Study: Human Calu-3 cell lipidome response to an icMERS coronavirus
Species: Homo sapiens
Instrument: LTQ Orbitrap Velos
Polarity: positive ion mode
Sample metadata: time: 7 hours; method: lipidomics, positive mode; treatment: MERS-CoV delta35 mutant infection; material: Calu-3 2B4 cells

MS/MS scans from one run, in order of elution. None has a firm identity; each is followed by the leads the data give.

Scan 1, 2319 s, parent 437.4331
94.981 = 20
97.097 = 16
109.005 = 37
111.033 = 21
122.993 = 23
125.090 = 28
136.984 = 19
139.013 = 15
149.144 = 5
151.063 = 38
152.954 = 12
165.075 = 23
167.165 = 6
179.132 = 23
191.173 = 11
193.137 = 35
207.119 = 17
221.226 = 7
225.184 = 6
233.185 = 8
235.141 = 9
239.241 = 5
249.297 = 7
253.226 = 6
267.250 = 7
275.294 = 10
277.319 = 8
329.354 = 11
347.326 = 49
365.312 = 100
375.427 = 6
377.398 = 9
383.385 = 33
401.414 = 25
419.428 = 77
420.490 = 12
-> Ion formula probably C29H57O2+. A better scan would help confirm this. Some main peaks are unassigned, so the spectrum may be mixed.

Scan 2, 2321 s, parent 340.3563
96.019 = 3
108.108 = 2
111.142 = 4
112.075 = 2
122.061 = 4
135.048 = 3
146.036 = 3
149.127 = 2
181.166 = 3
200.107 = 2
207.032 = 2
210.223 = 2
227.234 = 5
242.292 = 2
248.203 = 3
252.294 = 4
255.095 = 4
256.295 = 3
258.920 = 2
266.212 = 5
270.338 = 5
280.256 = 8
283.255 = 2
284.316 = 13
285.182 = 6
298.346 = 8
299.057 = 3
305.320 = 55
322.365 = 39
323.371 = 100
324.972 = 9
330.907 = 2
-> Ion formula probably C22H46NO+. A better scan would help confirm this.

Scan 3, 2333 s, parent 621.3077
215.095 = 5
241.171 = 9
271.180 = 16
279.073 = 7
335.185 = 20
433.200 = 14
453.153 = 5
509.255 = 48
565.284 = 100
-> Ion C33H51O7P2+, likely [M+H]+ of C33H50O7P2; structure open. Likely class: Benzene and substituted derivatives. A better scan would help confirm this.
Candidates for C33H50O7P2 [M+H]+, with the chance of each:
29% CC(C)(C)c1ccc(OP2OCC3(CO2)COP(=O)(Oc2ccc(C(C)(C)C)cc2C(C)(C)C)OC3)c(C(C)(C)C)c1
3% CC(C)(C)c1ccc(OP2(=O)OCC3(CO2)COP(=O)(c2ccc(C(C)(C)C)cc2C(C)(C)C)OC3)c(C(C)(C)C)c1 (in silico)
68% none of these
Assigned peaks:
565.284 C30H47O6P2+ (C3H4O lost)

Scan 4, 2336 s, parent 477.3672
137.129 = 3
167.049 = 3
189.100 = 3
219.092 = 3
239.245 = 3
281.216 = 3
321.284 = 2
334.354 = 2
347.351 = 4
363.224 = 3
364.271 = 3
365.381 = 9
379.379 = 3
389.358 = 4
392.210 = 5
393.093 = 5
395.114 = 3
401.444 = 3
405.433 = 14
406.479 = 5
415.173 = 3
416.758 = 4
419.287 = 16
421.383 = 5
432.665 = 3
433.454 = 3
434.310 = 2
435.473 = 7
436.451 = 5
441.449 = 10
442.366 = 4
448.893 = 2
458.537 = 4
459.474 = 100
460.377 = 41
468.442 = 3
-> Ion formula probably C28H49N2O4+. A better scan would help confirm this.

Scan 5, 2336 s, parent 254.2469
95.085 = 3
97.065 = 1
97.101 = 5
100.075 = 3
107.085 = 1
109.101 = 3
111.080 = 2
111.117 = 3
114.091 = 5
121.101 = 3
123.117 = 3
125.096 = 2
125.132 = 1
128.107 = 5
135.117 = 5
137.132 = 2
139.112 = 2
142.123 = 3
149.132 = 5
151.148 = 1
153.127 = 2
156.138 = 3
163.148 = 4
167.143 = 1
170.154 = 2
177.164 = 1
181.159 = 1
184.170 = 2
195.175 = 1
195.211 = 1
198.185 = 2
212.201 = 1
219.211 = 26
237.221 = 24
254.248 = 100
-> Tentatively the lipid FA 16:1 amide (C16H31NO, [M+H]+).
Assigned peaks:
95.085 C7H11+
97.065 C6H9O+
97.101 C7H13+
100.075 C5H10NO+
107.085 C8H11+
109.101 C8H13+
111.080 C7H11O+
111.117 C8H15+
114.091 C6H12NO+
121.101 C9H13+
123.117 C9H15+
125.096 C8H13O+
125.132 C9H17+
128.107 C7H14NO+
135.117 C10H15+
137.132 C10H17+
139.112 C9H15O+
142.123 C8H16NO+
153.127 C10H17O+
156.138 C9H18NO+ (C7H14 lost)
167.143 C11H19O+ (C5H13N lost)
170.154 C10H20NO+ (C6H12 lost)
177.164 C13H21+ (C3H11NO lost)
181.159 C12H21O+ (C4H11N lost)
184.170 C11H22NO+ (C5H10 lost)
198.185 C12H24NO+ (C4H8 lost)
219.211 C16H27+ (H2O + NH3 lost)
237.221 C16H29O+ (NH3 lost)
254.248 C16H32NO+ precursor

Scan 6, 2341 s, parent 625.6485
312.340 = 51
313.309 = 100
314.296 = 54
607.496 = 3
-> Ion formula probably C40H83N2O2+. The selected precursor is its M+2 isotope peak.

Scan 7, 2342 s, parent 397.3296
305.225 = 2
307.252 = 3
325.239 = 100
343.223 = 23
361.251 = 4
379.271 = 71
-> Ion formula C24H45O4+; adduct and structure open. A better scan would help confirm this.

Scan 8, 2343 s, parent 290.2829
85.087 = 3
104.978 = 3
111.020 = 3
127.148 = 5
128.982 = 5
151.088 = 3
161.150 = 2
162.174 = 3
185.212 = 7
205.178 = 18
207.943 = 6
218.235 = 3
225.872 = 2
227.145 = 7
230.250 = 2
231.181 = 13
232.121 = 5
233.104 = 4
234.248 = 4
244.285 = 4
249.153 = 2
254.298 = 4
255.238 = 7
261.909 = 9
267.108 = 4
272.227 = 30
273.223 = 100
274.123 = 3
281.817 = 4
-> Ion formula probably C20H36N+. Some main peaks are unassigned, so the spectrum may be mixed.

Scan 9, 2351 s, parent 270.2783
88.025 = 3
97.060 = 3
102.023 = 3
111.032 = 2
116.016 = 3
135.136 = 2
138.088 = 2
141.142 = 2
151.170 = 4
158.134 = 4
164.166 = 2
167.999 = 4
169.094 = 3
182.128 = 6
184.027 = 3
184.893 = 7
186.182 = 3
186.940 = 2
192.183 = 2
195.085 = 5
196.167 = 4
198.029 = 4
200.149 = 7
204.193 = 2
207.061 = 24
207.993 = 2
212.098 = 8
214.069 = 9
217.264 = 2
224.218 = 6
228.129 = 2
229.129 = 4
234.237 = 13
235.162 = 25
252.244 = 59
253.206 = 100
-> Ion formula probably C17H36NO+. A better scan would help confirm this. Some main peaks are unassigned, so the spectrum may be mixed.

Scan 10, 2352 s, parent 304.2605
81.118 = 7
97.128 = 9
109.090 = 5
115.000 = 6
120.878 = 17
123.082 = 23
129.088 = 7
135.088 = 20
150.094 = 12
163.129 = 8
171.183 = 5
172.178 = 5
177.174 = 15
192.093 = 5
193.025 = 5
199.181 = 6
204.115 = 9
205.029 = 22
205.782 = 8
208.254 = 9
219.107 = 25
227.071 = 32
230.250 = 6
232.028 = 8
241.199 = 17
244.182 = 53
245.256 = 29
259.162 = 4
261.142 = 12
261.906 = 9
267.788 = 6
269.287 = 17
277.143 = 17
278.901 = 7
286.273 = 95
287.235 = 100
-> Ion formula probably C18H35NNaO+. Another ion of the same compound would help confirm this. Some main peaks are unassigned, so the spectrum may be mixed.

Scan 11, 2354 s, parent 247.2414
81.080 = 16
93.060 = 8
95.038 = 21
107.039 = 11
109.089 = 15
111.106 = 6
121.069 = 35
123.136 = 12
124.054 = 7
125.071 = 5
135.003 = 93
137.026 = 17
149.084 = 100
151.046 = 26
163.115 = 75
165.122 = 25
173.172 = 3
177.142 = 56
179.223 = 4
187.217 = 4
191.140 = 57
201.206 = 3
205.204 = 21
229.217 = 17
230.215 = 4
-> Ion formula C18H31+; adduct and structure open. A better scan would help confirm this. Some main peaks are unassigned, so the spectrum may be mixed.

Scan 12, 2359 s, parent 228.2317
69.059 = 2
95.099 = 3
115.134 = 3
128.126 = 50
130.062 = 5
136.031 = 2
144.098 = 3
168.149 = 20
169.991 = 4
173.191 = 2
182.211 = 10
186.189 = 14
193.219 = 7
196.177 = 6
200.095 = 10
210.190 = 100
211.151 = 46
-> Ion formula probably C14H30NO+. A better scan would help confirm this. Some main peaks are unassigned, so the spectrum may be mixed.

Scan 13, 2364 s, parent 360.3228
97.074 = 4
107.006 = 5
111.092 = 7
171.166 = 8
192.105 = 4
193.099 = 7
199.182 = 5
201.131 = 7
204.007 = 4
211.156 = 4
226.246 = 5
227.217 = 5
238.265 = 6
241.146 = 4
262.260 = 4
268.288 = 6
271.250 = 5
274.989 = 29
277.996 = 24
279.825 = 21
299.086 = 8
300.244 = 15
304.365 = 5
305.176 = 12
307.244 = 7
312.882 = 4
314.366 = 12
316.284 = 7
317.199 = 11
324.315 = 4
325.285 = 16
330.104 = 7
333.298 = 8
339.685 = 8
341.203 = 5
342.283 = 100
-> Ion formula C22H43NNaO+; adduct and structure open. Another ion of the same compound would help confirm this.

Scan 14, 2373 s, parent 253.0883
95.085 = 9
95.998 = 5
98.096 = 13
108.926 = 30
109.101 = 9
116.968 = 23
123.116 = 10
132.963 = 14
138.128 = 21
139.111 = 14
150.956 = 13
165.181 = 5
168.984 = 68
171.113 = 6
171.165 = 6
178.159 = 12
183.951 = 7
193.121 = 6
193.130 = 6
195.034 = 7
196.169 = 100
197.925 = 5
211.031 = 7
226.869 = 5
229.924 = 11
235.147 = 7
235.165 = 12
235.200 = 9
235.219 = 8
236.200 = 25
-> Small ions: 123.116 C9H15+, 109.101 C8H13+, 95.085 C7H11+. Formula: undetermined. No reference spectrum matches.

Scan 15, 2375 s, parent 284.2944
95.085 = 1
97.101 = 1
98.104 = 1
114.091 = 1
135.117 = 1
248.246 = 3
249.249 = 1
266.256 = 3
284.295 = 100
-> Ion formula probably C18H38NO+.

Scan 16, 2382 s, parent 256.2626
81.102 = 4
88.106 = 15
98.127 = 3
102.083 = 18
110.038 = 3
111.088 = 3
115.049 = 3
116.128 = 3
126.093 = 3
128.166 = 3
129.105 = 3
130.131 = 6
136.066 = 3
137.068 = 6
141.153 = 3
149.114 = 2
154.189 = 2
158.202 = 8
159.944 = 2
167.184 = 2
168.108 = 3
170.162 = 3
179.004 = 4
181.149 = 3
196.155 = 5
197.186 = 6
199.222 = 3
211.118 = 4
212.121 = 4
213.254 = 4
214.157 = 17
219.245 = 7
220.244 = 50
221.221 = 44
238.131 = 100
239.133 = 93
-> Ion formula probably C16H34NO+. Some main peaks are unassigned, so the spectrum may be mixed.
